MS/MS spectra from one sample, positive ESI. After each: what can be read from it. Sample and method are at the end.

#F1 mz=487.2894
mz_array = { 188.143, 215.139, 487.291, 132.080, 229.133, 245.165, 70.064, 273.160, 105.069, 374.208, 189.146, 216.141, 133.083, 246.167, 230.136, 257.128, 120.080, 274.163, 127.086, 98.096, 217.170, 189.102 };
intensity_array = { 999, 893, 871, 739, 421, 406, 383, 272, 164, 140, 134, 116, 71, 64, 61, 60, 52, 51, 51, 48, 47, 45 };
C26H39N4O5+; most likely C26H38N4O5 as [M+H]+. No structure assigned. (p = 0.76). It comes off at 397 s.
Peak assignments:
  487.291 = C26H39N4O5+ precursor
  273.160 = C16H21N2O2+
  257.128 = C15H17N2O2+
  245.165 = C15H21N2O+
  229.133 = C14H17N2O+
  217.170 = C14H21N2+
  215.139 = C10H19N2O3+
  189.102 = C11H13N2O+
  188.143 = C13H18N+
  132.080 = C9H10N+
  127.086 = C6H11N2O+
  120.080 = C8H10N+
  105.069 = C8H9+
  98.096 = C6H12N+
  70.064 = C4H8N+

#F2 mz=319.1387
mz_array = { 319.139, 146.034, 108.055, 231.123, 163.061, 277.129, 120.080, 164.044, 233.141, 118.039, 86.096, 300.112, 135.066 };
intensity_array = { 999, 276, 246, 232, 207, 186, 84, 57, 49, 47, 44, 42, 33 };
C15H19N4O4+; most likely C15H18N4O4 as [M+H]+. No structure assigned. A better scan would help confirm this. (p = 0.80). It comes off at 415 s.
Peak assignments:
  319.139 = C15H19N4O4+ precursor
  277.129 = C13H17N4O3+ loss of C2H2O
  233.141 = C14H19NO2+•
  231.123 = C12H15N4O+ loss of C3H4O3
  164.044 = C7H6N3O2+ loss of C8H13NO2
  163.061 = C7H7N4O+ loss of C8H12O3
  146.034 = C7H4N3O+ loss of C8H15NO3
  135.066 = C6H7N4+ loss of C9H12O4
  120.080 = C8H10N+ loss of C7H9N3O4
  118.039 = C6H4N3+
  108.055 = C5H6N3+
  86.096 = C5H12N+

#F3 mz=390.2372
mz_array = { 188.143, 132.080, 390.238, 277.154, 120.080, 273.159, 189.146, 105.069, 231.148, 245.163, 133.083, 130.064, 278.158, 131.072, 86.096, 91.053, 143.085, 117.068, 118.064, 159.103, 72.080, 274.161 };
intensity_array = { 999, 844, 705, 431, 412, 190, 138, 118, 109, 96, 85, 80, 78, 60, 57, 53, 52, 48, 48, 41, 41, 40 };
Tentative composition C21H32N3O4+. (p = 0.78). It comes off at 393 s.
Peak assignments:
  390.238 = C21H32N3O4+ precursor
  277.154 = C15H21N2O3+ loss of C6H11NO
  273.159 = C16H21N2O2+ loss of C5H11NO2
  245.163 = C15H21N2O+ loss of C6H11NO3
  231.148 = C14H19N2O+ loss of C7H13NO3
  188.143 = C13H18N+
  143.085 = C11H11+
  132.080 = C9H10N+
  130.064 = C9H8N+
  120.080 = C8H10N+
  118.064 = C8H8N+
  105.069 = C8H9+
  91.053 = C7H7+
  86.096 = C5H12N+
  72.080 = C4H10N+

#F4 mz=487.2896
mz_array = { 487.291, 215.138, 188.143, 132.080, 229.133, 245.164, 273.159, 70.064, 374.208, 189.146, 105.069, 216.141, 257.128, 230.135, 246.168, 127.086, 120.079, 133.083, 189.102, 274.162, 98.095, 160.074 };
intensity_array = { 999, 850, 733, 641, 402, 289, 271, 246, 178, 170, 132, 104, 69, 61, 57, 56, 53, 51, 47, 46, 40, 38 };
C26H39N4O5+; most likely C26H38N4O5 as [M+H]+. No structure assigned. A better scan would help confirm this. (p = 0.73). It comes off at 396 s.
Peak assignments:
  487.291 = C26H39N4O5+ precursor
  374.208 = C25H28NO2+ loss of CH11N3O3
  273.159 = C16H21N2O2+
  257.128 = C15H17N2O2+
  245.164 = C15H21N2O+
  229.133 = C14H17N2O+
  215.138 = C10H19N2O3+
  189.102 = C11H13N2O+
  188.143 = C13H18N+
  160.074 = C10H10NO+
  132.080 = C9H10N+
  127.086 = C6H11N2O+
  120.079 = C8H10N+
  105.069 = C8H9+
  98.095 = C6H12N+
  70.064 = C4H8N+

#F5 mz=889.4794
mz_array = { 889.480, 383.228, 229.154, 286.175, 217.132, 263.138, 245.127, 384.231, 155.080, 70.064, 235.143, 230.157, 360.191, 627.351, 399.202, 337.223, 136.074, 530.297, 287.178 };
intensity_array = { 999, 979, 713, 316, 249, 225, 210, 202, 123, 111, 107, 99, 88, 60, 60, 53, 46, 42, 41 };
Tentatively CCC(C)C(NC(=O)C1CCCN1C(=O)CNC(=O)C1CCCN1C(=O)C(Cc1ccccc1)NC(=O)C1CCCN1C(=O)C(Cc1ccc(O)cc1)NC(=O)C(N)C(C)C)C(=O)O or a related isomer (C46H64N8O10, [M+H]+). (p = 0.51). It comes off at 395 s.
Candidates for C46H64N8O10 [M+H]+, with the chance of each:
  CCC(C)C(NC(=O)C1CCCN1C(=O)CNC(=O)C1CCCN1C(=O)C(Cc1ccccc1)NC(=O)C1CCCN1C(=O)C(Cc1ccc(O)cc1)NC(=O)C(N)C(C)C)C(=O)O, p=0.20
  CCC(C)C(NC(=O)C1CCCN1C(=O)CNC(=O)C1CCCN1C(=O)C(Cc1ccccc1)NC(=O)C1CCCN1C(=O)C(NC(=O)C(N)Cc1ccc(O)cc1)C(C)C)C(=O)O (in silico), p=0.03
  none of these, p=0.77
Peak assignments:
  889.480 = C46H65N8O10+ precursor
  263.138 = C14H19N2O3+
  245.127 = C14H17N2O2+
  235.143 = C13H19N2O2+
  229.154 = C11H21N2O3+
  217.132 = C13H17N2O+
  155.080 = C7H11N2O2+
  136.074 = C8H10NO+
  70.064 = C4H8N+

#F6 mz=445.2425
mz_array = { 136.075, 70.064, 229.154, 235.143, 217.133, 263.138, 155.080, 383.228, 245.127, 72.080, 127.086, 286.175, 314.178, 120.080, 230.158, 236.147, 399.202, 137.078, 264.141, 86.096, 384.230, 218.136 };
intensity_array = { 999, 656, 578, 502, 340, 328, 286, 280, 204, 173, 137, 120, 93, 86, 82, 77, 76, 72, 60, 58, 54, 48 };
Candidate ion formulas, none certain: C23H33N4O5+ (score 0.12, explains 97%). Low-mass fragments fit 120.080 C8H10N+, 86.096 C5H12N+, 72.080 C4H10N+, 70.064 C4H8N+. Commonly read as 70.064 (proline immonium), though other structures fit. It comes off at 406 s.

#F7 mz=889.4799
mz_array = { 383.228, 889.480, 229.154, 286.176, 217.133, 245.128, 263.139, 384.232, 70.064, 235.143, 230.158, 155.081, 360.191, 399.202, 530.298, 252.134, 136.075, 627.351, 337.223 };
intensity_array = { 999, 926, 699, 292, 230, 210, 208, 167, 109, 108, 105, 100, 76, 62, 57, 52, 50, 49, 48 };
Tentatively CCC(C)C(NC(=O)C1CCCN1C(=O)CNC(=O)C1CCCN1C(=O)C(Cc1ccccc1)NC(=O)C1CCCN1C(=O)C(Cc1ccc(O)cc1)NC(=O)C(N)C(C)C)C(=O)O or a related isomer (C46H64N8O10, [M+H]+). (p = 0.51). It comes off at 408 s.
Candidates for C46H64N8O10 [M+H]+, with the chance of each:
  CCC(C)C(NC(=O)C1CCCN1C(=O)CNC(=O)C1CCCN1C(=O)C(Cc1ccccc1)NC(=O)C1CCCN1C(=O)C(Cc1ccc(O)cc1)NC(=O)C(N)C(C)C)C(=O)O, p=0.20
  CCC(C)C(NC(=O)C1CCCN1C(=O)CNC(=O)C1CCCN1C(=O)C(Cc1ccccc1)NC(=O)C1CCCN1C(=O)C(NC(=O)C(N)Cc1ccc(O)cc1)C(C)C)C(=O)O (in silico), p=0.03
  none of these, p=0.77
Peak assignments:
  889.480 = C46H65N8O10+ precursor
  263.139 = C14H19N2O3+
  252.134 = C12H18N3O3+
  245.128 = C14H17N2O2+
  235.143 = C13H19N2O2+
  229.154 = C11H21N2O3+
  217.133 = C13H17N2O+
  155.081 = C7H11N2O2+
  136.075 = C8H10NO+
  70.064 = C4H8N+

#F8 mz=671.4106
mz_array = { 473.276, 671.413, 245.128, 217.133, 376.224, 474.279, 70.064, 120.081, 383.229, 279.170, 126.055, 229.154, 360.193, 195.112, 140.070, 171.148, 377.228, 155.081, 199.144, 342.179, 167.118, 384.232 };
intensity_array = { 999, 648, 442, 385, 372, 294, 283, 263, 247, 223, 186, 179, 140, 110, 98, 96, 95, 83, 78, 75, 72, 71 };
Tentatively CC(C)CC(NC(=O)C(Cc1ccccc1)NC(=O)C1CCCN1C(=O)C1CCCN1C(=O)C(NC(=O)C(N)C(C)C)C(C)C)C(=O)O or a related isomer (C35H54N6O7, [M+H]+). (p = 0.56). It comes off at 398 s.
Candidates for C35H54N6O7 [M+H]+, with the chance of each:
  CC(C)CC(NC(=O)C(Cc1ccccc1)NC(=O)C1CCCN1C(=O)C1CCCN1C(=O)C(NC(=O)C(N)C(C)C)C(C)C)C(=O)O, p=0.56
  CCC(C)C(NC(=O)C(Cc1ccccc1)NC(=O)C1CCCN1C(=O)C1CCCN1C(=O)C(NC(=O)C(N)C(C)C)C(C)C)C(=O)O (in silico), p=0.05
  none of these, p=0.39
Peak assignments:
  671.413 = C35H55N6O7+ precursor
  473.276 = C25H37N4O5+ loss of C10H18N2O2
  376.224 = C25H30NO2+
  360.193 = C24H26NO2+
  342.179 = C19H24N3O3+
  279.170 = C15H23N2O3+
  245.128 = C14H17N2O2+
  229.154 = C11H21N2O3+
  217.133 = C13H17N2O+
  199.144 = C10H19N2O2+
  195.112 = C10H15N2O2+
  171.148 = C9H19N2O+
  167.118 = C9H15N2O+
  155.081 = C7H11N2O2+
  140.070 = C7H10NO2+
  126.055 = C6H8NO2+
  120.081 = C8H10N+
  70.064 = C4H8N+

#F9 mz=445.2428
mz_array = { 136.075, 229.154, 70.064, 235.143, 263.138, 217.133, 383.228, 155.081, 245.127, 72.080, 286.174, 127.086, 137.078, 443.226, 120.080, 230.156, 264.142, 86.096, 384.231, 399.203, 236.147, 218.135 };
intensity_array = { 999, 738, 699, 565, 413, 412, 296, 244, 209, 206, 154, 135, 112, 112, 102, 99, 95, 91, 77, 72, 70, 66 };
Candidate ion formulas, none certain: C23H33N4O5+ (score 0.11, explains 94%). Low-mass fragments fit 127.086 C6H11N2O+, 120.080 C8H10N+, 86.096 C5H12N+, 72.080 C4H10N+, 70.064 C4H8N+. Commonly read as 70.064 (proline immonium), though other structures fit. It comes off at 393 s.

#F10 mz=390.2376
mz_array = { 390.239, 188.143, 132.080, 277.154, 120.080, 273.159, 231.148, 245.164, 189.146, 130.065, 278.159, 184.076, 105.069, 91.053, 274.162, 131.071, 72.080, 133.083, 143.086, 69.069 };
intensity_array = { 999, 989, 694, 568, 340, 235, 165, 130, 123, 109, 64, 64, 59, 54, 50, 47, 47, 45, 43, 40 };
Tentative composition C21H32N3O4+. (p = 0.78). It comes off at 392 s.
Peak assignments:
  390.239 = C21H32N3O4+ precursor
  277.154 = C15H21N2O3+ loss of C6H11NO
  273.159 = C16H21N2O2+ loss of C5H11NO2
  245.164 = C15H21N2O+ loss of C6H11NO3
  231.148 = C14H19N2O+ loss of C7H13NO3
  188.143 = C13H18N+
  143.086 = C11H11+
  132.080 = C9H10N+
  130.065 = C9H8N+
  120.080 = C8H10N+
  105.069 = C8H9+
  91.053 = C7H7+
  72.080 = C4H10N+
  69.069 = C5H9+

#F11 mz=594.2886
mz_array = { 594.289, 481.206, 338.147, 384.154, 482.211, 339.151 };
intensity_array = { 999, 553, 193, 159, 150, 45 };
Tentative composition C29H41N5NaO7+. (p = 0.75). It comes off at 398 s.

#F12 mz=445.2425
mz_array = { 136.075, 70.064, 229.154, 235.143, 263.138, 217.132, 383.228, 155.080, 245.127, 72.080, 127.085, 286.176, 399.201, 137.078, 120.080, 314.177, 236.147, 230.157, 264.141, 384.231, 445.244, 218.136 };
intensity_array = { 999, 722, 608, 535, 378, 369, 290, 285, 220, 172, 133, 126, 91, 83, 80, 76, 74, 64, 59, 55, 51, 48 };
Candidate ion formulas, none certain: C23H33N4O5+ (score 0.12, explains 95%). Low-mass fragments fit 120.080 C8H10N+, 72.080 C4H10N+, 70.064 C4H8N+. Commonly read as 70.064 (proline immonium), though other structures fit. It comes off at 403 s.

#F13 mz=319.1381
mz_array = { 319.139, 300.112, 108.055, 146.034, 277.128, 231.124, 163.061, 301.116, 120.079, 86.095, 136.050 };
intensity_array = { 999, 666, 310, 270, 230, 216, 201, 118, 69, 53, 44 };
C15H19N4O4+; most likely C15H18N4O4 as [M+H]+. No structure assigned. A better scan would help confirm this. (p = 0.79). It comes off at 410 s.
Peak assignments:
  319.139 = C15H19N4O4+ precursor
  277.128 = C13H17N4O3+ loss of C2H2O
  163.061 = C7H7N4O+ loss of C8H12O3
  146.034 = C7H4N3O+ loss of C8H15NO3
  136.050 = C6H6N3O+ loss of C9H13NO3
  120.079 = C8H10N+ loss of C7H9N3O4
  108.055 = C5H6N3+
  86.095 = C5H12N+

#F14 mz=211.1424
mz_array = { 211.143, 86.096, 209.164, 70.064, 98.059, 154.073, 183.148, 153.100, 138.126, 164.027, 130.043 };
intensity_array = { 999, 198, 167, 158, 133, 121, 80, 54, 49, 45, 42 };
Likely Cyclo(proline-leucine), CC(C)CC1NC(=O)C2CCCN2C1=O or a close isomer (C11H18N2O2, [M+H]+). Likely class: Carboxylic acids and derivatives. (p = 0.76). It comes off at 406 s.
Candidates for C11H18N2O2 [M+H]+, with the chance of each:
  Cyclo(proline-leucine), CC(C)CC1NC(=O)C2CCCN2C1=O, p=0.76
  none of these, p=0.24
Peak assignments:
  211.143 = C11H19N2O2+ precursor
  183.148 = C10H19N2O+ loss of CO
  154.073 = C7H10N2O2+•
  153.100 = C8H13N2O+ loss of C3H6O
  138.126 = C9H16N+ loss of C2H3NO2
  98.059 = C5H8NO+ loss of C6H11NO
  86.096 = C5H12N+ loss of C6H7NO2
  70.064 = C4H8N+ loss of C7H11NO2

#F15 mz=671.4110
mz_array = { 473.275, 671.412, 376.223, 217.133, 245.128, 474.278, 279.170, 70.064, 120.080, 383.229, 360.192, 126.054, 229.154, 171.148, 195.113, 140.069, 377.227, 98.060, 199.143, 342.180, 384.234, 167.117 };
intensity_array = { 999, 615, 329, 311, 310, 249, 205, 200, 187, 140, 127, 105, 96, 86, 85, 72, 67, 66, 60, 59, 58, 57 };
Tentatively CC(C)CC(NC(=O)C(Cc1ccccc1)NC(=O)C1CCCN1C(=O)C1CCCN1C(=O)C(NC(=O)C(N)C(C)C)C(C)C)C(=O)O or a related isomer (C35H54N6O7, [M+H]+). Likely class: Polypeptides. (p = 0.57). It comes off at 396 s.
Candidates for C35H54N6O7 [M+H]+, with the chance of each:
  CC(C)CC(NC(=O)C(Cc1ccccc1)NC(=O)C1CCCN1C(=O)C1CCCN1C(=O)C(NC(=O)C(N)C(C)C)C(C)C)C(=O)O, p=0.57
  CCC(C)C(NC(=O)C(Cc1ccccc1)NC(=O)C1CCCN1C(=O)C1CCCN1C(=O)C(NC(=O)C(N)C(C)C)C(C)C)C(=O)O (in silico), p=0.05
  none of these, p=0.38
Peak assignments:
  671.412 = C35H55N6O7+ precursor
  473.275 = C25H37N4O5+ loss of C10H18N2O2
  342.180 = C19H24N3O3+
  279.170 = C15H23N2O3+
  245.128 = C14H17N2O2+
  229.154 = C11H21N2O3+
  217.133 = C13H17N2O+
  199.143 = C10H19N2O2+
  195.113 = C10H15N2O2+
  171.148 = C9H19N2O+
  167.117 = C9H15N2O+
  140.069 = C7H10NO2+
  126.054 = C6H8NO2+
  120.080 = C8H10N+
  98.060 = C5H8NO+
  70.064 = C4H8N+

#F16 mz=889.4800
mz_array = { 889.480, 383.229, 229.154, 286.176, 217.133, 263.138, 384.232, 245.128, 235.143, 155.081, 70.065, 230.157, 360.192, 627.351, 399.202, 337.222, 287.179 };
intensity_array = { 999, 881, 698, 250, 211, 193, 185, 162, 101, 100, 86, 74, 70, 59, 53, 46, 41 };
Tentatively CCC(C)C(NC(=O)C1CCCN1C(=O)CNC(=O)C1CCCN1C(=O)C(Cc1ccccc1)NC(=O)C1CCCN1C(=O)C(Cc1ccc(O)cc1)NC(=O)C(N)C(C)C)C(=O)O or a related isomer (C46H64N8O10, [M+H]+). (p = 0.51). It comes off at 394 s.
Candidates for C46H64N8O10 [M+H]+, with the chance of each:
  CCC(C)C(NC(=O)C1CCCN1C(=O)CNC(=O)C1CCCN1C(=O)C(Cc1ccccc1)NC(=O)C1CCCN1C(=O)C(Cc1ccc(O)cc1)NC(=O)C(N)C(C)C)C(=O)O, p=0.20
  CCC(C)C(NC(=O)C1CCCN1C(=O)CNC(=O)C1CCCN1C(=O)C(Cc1ccccc1)NC(=O)C1CCCN1C(=O)C(NC(=O)C(N)Cc1ccc(O)cc1)C(C)C)C(=O)O (in silico), p=0.03
  none of these, p=0.77
Peak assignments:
  889.480 = C46H65N8O10+ precursor
  263.138 = C14H19N2O3+
  245.128 = C14H17N2O2+
  235.143 = C13H19N2O2+
  229.154 = C11H21N2O3+
  217.133 = C13H17N2O+
  155.081 = C7H11N2O2+
  70.065 = C4H8N+

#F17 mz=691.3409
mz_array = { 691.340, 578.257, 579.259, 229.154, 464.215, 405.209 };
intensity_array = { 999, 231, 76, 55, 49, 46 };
Tentative composition C39H48N4NaO6+. (p = 0.51). It comes off at 404 s.

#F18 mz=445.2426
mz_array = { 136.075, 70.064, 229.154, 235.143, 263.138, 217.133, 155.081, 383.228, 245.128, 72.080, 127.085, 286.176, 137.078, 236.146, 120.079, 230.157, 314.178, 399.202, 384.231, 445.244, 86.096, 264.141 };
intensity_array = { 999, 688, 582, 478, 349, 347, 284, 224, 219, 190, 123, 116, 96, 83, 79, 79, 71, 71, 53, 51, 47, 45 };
Candidate ion formulas, none certain: C23H33N4O5+ (score 0.13, explains 97%). Low-mass fragments fit 72.080 C4H10N+, 70.064 C4H8N+. Commonly read as 70.064 (proline immonium), though other structures fit. It comes off at 407 s.

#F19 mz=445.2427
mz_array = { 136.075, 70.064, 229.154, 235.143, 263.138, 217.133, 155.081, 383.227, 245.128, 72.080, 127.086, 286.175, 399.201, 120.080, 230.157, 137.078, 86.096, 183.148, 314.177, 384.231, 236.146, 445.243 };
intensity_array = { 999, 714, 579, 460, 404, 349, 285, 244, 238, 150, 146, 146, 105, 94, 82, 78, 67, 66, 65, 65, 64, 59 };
Candidate ion formulas, none certain: C23H33N4O5+ (score 0.15, explains 94%). Neutral losses: C2H6O to 399.201. Low-mass fragments fit 120.080 C8H10N+, 86.096 C5H12N+, 72.080 C4H10N+, 70.064 C4H8N+. Commonly read as 70.064 (proline immonium), though other structures fit. It comes off at 408 s.

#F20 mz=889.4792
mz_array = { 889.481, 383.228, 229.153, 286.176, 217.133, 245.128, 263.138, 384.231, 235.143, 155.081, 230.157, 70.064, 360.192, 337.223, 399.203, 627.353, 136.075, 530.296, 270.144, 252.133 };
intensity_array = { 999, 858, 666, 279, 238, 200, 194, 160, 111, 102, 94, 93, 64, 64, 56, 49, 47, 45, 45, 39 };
Tentatively CCC(C)C(NC(=O)C1CCCN1C(=O)CNC(=O)C1CCCN1C(=O)C(Cc1ccccc1)NC(=O)C1CCCN1C(=O)C(Cc1ccc(O)cc1)NC(=O)C(N)C(C)C)C(=O)O or a related isomer (C46H64N8O10, [M+H]+). Likely class: Carboxylic acids and derivatives. (p = 0.51). It comes off at 411 s.
Candidates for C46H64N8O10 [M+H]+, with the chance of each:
  CCC(C)C(NC(=O)C1CCCN1C(=O)CNC(=O)C1CCCN1C(=O)C(Cc1ccccc1)NC(=O)C1CCCN1C(=O)C(Cc1ccc(O)cc1)NC(=O)C(N)C(C)C)C(=O)O, p=0.20
  CCC(C)C(NC(=O)C1CCCN1C(=O)CNC(=O)C1CCCN1C(=O)C(Cc1ccccc1)NC(=O)C1CCCN1C(=O)C(NC(=O)C(N)Cc1ccc(O)cc1)C(C)C)C(=O)O (in silico), p=0.03
  none of these, p=0.77
Peak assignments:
  889.481 = C46H65N8O10+ precursor
  263.138 = C14H19N2O3+
  252.133 = C12H18N3O3+
  245.128 = C14H17N2O2+
  235.143 = C13H19N2O2+
  229.153 = C11H21N2O3+
  217.133 = C13H17N2O+
  155.081 = C7H11N2O2+
  136.075 = C8H10NO+
  70.064 = C4H8N+

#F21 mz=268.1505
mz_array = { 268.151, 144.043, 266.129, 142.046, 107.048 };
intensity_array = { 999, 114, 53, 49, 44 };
Tentative composition C12H23NNaO4+. It comes off at 391 s.

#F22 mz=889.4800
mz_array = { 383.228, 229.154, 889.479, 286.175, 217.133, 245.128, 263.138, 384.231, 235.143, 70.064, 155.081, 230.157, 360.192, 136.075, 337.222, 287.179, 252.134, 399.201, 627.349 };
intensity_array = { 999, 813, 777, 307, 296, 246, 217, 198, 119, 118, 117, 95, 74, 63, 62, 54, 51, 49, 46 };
Tentatively CCC(C)C(NC(=O)C1CCCN1C(=O)CNC(=O)C1CCCN1C(=O)C(Cc1ccccc1)NC(=O)C1CCCN1C(=O)C(Cc1ccc(O)cc1)NC(=O)C(N)C(C)C)C(=O)O or a related isomer (C46H64N8O10, [M+H]+). Likely class: Carboxylic acids and derivatives. (p = 0.51). It comes off at 410 s.
Candidates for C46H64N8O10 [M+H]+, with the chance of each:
  CCC(C)C(NC(=O)C1CCCN1C(=O)CNC(=O)C1CCCN1C(=O)C(Cc1ccccc1)NC(=O)C1CCCN1C(=O)C(Cc1ccc(O)cc1)NC(=O)C(N)C(C)C)C(=O)O, p=0.20
  CCC(C)C(NC(=O)C1CCCN1C(=O)CNC(=O)C1CCCN1C(=O)C(Cc1ccccc1)NC(=O)C1CCCN1C(=O)C(NC(=O)C(N)Cc1ccc(O)cc1)C(C)C)C(=O)O (in silico), p=0.03
  none of these, p=0.77
Peak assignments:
  889.479 = C46H65N8O10+ precursor
  263.138 = C14H19N2O3+
  235.143 = C13H19N2O2+
  229.154 = C11H21N2O3+
  217.133 = C13H17N2O+
  155.081 = C7H11N2O2+
  136.075 = C8H10NO+
  70.064 = C4H8N+

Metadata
Organism: Burkholderia
Acquired on: impact
Time: 48 h
Extract: ethyl acetate
Medium: LB
Project: Burkholderia trimethoprim LB
Keywords: Burkholderia, Trimethoprim
MassIVE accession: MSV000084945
